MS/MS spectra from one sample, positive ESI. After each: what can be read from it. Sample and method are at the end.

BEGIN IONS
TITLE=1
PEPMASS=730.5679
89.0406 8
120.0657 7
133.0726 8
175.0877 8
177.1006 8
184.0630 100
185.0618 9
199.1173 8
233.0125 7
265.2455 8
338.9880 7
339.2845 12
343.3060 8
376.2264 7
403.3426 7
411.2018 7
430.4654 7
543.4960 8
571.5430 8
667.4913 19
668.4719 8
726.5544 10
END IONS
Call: Best ion formula, uncertain: C41H81NO7P+. This scan alone may not settle the call. It comes off at 521 s.

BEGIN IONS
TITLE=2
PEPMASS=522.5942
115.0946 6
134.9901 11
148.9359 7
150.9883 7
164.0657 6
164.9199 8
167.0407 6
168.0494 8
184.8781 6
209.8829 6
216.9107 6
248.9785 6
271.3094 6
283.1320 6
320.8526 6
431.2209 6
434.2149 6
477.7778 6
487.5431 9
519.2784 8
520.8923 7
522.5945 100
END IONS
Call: Best ion formula, uncertain: C36H76N+. This scan alone may not settle the call. It comes off at 550 s.

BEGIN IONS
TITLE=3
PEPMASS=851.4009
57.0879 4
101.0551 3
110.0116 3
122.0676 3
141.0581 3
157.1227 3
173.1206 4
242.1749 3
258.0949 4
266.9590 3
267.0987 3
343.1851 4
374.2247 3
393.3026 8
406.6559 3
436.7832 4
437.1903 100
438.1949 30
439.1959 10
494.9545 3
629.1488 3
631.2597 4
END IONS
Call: Best ion formula, uncertain: C48H60NaO12+. This scan alone may not settle the call. Estimated probability 0.61. It comes off at 365 s.
Ranked candidates for C24H30O6 [2M+Na]+: Eplerenone, COC(=O)C1CC2=CC(=O)CCC2(C)C23OC2CC2(C)C(CCC24CCC(=O)O4)C13, p=29%; other, p=71%
Peaks: 393.3026 C24H41O4+

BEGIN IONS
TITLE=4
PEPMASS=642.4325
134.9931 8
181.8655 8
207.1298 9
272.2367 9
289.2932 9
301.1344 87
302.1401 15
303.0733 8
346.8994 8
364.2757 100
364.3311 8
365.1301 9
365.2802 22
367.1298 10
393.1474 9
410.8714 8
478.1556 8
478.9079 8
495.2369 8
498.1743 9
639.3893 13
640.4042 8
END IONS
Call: Candidate ion formulas, none certain: C31H65NO10P+ (score 0.17, explains 56%). It comes off at 441 s.

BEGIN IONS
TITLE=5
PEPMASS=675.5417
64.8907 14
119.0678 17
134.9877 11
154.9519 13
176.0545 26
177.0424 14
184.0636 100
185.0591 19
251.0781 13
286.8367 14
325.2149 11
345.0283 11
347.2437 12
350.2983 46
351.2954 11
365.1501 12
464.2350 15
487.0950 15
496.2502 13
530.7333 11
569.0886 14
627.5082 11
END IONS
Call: Best ion formula, uncertain: C37H76N2O6P+. It comes off at 522 s.

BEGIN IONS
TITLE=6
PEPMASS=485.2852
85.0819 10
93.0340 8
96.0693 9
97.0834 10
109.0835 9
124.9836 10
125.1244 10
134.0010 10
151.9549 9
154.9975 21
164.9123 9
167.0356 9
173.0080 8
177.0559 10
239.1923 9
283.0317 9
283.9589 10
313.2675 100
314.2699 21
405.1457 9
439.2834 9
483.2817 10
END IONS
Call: A weak lead: LPG 16:0, C22H45O9P, [M+H]+. Estimated probability 0.58. It comes off at 418 s.
Peaks: 439.2834 C21H44O7P+; 173.0080 C6H5O6+; 93.0340 C6H5O+

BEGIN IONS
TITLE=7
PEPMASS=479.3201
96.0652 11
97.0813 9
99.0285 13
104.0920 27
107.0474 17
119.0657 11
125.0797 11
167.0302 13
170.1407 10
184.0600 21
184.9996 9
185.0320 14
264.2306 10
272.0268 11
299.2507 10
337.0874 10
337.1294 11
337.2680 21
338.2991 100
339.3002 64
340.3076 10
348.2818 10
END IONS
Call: Precursor loses C2H8NO4P to 338.2991. It comes off at 383 s.

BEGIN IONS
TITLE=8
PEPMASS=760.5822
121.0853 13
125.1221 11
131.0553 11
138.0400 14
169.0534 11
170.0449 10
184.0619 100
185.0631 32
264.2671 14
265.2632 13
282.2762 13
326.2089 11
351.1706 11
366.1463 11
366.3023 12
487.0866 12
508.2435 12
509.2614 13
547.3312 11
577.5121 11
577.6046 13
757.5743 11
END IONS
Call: Best ion formula, uncertain: C42H83NO8P+. This scan alone may not settle the call. It comes off at 488 s.

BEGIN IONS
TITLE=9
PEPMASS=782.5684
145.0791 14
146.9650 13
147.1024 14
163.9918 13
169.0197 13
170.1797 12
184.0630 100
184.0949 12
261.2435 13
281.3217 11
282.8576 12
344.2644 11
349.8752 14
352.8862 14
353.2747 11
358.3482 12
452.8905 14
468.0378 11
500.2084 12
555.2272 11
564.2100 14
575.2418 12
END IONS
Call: Best ion formula, uncertain: C44H81NO8P+. It comes off at 474 s.

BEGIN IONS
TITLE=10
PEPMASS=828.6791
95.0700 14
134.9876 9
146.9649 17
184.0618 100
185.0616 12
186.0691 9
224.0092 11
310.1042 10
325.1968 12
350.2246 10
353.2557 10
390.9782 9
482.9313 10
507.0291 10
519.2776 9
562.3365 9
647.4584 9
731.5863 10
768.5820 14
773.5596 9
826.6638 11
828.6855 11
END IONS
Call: Best ion formula, uncertain: C48H95NO7P+. This scan alone may not settle the call. It comes off at 497 s.

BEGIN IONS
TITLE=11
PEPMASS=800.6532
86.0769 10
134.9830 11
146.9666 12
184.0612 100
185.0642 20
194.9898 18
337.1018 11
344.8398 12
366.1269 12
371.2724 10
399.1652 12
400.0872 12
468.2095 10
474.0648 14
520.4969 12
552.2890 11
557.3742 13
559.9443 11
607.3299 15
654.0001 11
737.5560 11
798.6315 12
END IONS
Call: Best ion formula, uncertain: C46H91NO7P+. This scan alone may not settle the call. It comes off at 497 s.

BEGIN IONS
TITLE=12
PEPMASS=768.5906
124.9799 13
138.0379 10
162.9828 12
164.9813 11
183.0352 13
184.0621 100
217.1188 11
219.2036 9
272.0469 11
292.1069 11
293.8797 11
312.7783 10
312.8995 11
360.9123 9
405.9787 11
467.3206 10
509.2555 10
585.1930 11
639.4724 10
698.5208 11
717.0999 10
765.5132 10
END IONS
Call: Best ion formula, uncertain: C44H83NO7P+. This scan alone may not settle the call. It comes off at 486 s.

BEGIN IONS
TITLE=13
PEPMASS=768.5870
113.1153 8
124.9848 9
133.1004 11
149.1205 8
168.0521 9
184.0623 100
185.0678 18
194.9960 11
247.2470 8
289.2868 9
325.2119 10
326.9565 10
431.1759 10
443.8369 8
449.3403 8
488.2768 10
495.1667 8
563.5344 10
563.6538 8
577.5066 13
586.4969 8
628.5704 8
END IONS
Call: The ion is C44H83NO7P+. This scan alone may not settle the call. It comes off at 517 s.

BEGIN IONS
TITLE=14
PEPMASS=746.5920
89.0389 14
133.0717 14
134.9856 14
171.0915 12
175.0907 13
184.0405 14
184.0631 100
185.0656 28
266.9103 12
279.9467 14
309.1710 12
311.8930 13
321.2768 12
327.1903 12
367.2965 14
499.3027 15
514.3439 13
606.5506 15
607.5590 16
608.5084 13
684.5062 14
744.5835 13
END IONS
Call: Not annotated. It comes off at 463 s.

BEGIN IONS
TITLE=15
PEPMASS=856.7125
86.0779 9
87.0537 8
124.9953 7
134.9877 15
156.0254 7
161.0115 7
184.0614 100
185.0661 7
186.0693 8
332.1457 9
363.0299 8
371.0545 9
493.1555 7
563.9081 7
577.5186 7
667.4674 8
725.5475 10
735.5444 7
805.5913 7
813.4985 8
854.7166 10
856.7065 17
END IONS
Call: A weak lead: PC O-42:2, C50H98NO7P, [M+H]+. This scan alone may not settle the call. Estimated probability 0.69. It comes off at 527 s.
Peaks: 856.7065 C50H99NO7P+ (precursor); 577.5186 C37H69O4+

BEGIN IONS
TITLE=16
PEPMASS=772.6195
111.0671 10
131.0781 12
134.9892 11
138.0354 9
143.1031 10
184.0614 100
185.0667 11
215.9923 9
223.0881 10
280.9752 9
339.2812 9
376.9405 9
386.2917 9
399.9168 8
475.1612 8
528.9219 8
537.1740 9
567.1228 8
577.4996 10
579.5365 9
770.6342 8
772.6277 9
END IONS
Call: A weak lead: PC O-36:2, C44H86NO7P, [M+H]+. This scan alone may not settle the call. Estimated probability 0.68. It comes off at 476 s.
Peaks: 772.6277 C44H87NO7P+ (precursor); 579.5365 C37H71O4+

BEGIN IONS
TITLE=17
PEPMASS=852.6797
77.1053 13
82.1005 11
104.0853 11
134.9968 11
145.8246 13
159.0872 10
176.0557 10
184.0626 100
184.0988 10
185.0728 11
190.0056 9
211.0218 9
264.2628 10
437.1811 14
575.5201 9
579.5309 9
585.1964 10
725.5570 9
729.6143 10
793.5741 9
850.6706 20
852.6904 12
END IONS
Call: Best ion formula, uncertain: C50H95NO7P+. This scan alone may not settle the call. Some main peaks are unassigned, so the spectrum may be mixed. It comes off at 533 s.

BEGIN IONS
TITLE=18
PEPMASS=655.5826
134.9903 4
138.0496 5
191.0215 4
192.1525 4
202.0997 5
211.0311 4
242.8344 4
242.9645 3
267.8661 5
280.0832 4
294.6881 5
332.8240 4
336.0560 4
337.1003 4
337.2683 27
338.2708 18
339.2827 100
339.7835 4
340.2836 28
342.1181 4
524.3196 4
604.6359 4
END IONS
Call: Best ion formula, uncertain: C38H80NaO6+. This scan alone may not settle the call. Some main peaks are unassigned, so the spectrum may be mixed. It comes off at 530 s.

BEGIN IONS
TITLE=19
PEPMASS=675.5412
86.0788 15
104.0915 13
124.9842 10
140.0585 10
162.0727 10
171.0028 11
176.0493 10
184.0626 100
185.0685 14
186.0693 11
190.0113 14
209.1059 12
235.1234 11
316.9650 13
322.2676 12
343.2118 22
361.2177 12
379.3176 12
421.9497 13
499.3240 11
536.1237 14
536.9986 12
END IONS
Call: Best ion formula, uncertain: C37H76N2O6P+. This scan alone may not settle the call. It comes off at 474 s.

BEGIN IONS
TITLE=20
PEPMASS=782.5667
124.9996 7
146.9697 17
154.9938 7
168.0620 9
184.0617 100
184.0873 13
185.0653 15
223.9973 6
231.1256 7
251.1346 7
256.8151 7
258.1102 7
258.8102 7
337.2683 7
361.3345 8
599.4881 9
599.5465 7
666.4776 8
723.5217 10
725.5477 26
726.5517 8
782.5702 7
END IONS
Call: Best ion formula, uncertain: C44H81NO8P+. It comes off at 506 s.

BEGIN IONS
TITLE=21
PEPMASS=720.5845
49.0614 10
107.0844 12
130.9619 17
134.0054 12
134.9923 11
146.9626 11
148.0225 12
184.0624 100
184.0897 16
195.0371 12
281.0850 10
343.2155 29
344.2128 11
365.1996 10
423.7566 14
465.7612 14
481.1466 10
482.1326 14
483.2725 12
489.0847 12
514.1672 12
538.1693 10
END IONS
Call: Best ion formula, uncertain: C40H83NO7P+. This scan alone may not settle the call. Some main peaks are unassigned, so the spectrum may be mixed. It comes off at 474 s.

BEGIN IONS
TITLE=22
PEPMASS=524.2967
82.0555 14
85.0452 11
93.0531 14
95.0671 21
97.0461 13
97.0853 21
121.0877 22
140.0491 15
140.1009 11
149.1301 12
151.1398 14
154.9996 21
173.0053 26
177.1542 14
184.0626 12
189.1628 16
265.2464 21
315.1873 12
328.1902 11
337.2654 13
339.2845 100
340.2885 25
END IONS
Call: Best ion formula, uncertain: C24H47NO9P+. This scan alone may not settle the call. It comes off at 402 s.

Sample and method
Species: Homo sapiens
Mass spectrometer: maXis
Material: sputum
Method: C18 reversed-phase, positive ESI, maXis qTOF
Data set: Cross Sectional CF Sputum Samples
Repository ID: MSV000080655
